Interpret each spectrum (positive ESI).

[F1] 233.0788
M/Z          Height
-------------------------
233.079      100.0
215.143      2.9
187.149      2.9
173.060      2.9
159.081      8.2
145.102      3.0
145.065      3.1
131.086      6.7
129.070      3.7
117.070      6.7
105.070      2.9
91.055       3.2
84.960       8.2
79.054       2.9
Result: Ion formula probably C11H14NaO4+. Confidence 0.54. Retention 3.4 min.
Annotated peaks: 79.054: C6H7+ | 91.055: C7H7+ | 105.070: C8H9+ | 117.070: C9H9+ | 129.070: C10H9+ | 131.086: C10H11+ | 145.065: C10H9O+ (loss of CH5NaO3) | 159.081: C11H11O+ (loss of H3NaO3) | 173.060: C11H9O2+ (loss of H5NaO2) | 233.079: precursor

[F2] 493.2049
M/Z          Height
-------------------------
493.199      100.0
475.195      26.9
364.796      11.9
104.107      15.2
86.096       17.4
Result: Ion formula probably C20H34N3O9S+. What was isolated is the M+1 isotope of that ion. Retention 3.5 min.

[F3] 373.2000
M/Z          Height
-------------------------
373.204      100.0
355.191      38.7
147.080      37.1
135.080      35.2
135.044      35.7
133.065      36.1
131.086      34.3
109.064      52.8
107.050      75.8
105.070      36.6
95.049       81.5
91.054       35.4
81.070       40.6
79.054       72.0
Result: Ion formula probably C22H29O5+. Confidence 0.50. Retention 3.5 min.
Annotated peaks: 79.054: C6H7+ | 81.070: C6H9+ | 91.054: C7H7+ | 95.049: C6H7O+ | 105.070: C8H9+ | 107.050: C7H7O+ | 109.064: C7H9O+ | 131.086: C10H11+ | 133.065: C9H9O+ | 135.044: C8H7O2+ | 135.080: C9H11O+ | 147.080: C10H11O+ | 355.191: C22H27O4+ (loss of H2O) | 373.204: precursor

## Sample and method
Organism or sample type: Mus musculus
MS platform: Q Exactive
Preparation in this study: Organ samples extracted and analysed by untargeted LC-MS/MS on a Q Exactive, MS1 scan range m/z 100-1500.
Material: heart
Sex: female
Project: ABX 3D Mouse Plates 22-28
Repository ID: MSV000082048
